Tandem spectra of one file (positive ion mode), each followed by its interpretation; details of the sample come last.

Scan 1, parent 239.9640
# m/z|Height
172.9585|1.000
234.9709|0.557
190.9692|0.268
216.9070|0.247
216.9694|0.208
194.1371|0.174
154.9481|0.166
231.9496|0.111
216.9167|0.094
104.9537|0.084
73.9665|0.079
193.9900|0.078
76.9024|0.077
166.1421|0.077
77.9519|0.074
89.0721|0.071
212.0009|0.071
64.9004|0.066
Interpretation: Reads as inorganic or metal-containing ion. Confidence 0.80. Retention 1406 s. Collision energy 35.

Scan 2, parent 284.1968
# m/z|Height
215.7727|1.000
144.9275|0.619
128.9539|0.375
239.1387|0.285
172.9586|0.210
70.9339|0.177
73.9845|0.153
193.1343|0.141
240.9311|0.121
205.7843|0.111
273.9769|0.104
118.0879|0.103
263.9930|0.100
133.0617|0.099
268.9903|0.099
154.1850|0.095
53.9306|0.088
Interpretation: Reads as inorganic or metal-containing ion. A better scan would help confirm this. Confidence 0.78. Retention 1407 s. Collision energy 35.

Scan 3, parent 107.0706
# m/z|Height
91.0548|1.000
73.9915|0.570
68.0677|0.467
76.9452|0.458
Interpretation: Tentative composition C4H11O3+. A better scan would help confirm this. Some main peaks are unassigned, so the spectrum may be mixed. Retention 1408 s. Collision energy 35.

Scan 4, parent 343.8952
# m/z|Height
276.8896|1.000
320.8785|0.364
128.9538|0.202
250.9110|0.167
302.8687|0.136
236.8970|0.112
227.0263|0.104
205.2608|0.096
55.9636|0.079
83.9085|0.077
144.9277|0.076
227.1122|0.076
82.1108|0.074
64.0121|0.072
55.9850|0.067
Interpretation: Reads as inorganic or metal-containing ion. Confidence 0.80. Retention 1408 s. Collision energy 35.

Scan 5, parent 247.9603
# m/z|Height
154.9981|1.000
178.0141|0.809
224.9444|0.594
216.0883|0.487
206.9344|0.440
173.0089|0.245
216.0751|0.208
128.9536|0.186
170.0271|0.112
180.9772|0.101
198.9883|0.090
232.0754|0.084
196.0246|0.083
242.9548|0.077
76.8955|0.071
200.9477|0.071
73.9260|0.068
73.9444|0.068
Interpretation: Reads as inorganic or metal-containing ion. Confidence 0.80. Retention 1410 s. Collision energy 35.

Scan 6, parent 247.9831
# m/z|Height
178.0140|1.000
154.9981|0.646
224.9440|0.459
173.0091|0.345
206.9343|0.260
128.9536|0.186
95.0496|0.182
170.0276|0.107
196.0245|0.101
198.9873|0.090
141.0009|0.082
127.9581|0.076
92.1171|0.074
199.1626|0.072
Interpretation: Low-mass fragments fit 173.0091 C6H5O6+. No confident formula. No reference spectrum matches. Retention 1411 s. Collision energy 35.

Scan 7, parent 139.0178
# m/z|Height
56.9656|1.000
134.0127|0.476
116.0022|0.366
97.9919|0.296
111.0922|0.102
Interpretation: Likely calcium adduct ion: CaC4H7N2O+. Confidence 0.59. Retention 1412 s. Collision energy 35.

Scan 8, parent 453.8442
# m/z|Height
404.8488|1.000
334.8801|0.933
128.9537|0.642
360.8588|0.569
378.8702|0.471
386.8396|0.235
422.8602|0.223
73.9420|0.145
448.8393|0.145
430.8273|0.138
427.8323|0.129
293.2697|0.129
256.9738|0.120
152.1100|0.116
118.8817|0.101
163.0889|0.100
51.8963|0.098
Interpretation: Reads as inorganic or metal-containing ion. Confidence 0.80. Retention 1413 s. Collision energy 35.

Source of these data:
MS platform: Q Exactive
Study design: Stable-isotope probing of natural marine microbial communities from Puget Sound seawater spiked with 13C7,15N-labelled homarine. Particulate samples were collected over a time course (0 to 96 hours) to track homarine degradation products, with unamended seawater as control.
This injection: treatment: 13C7,15N-labelled homarine; setting: Puget Sound seawater, 8 m depth, summer; dose: 90 nM; method: HILIC positive mode DDA; latitude and longitude as deposited: 48.15 N, 123.01 W; material: marine particulate matter on filter; time: 12 hours
Dataset: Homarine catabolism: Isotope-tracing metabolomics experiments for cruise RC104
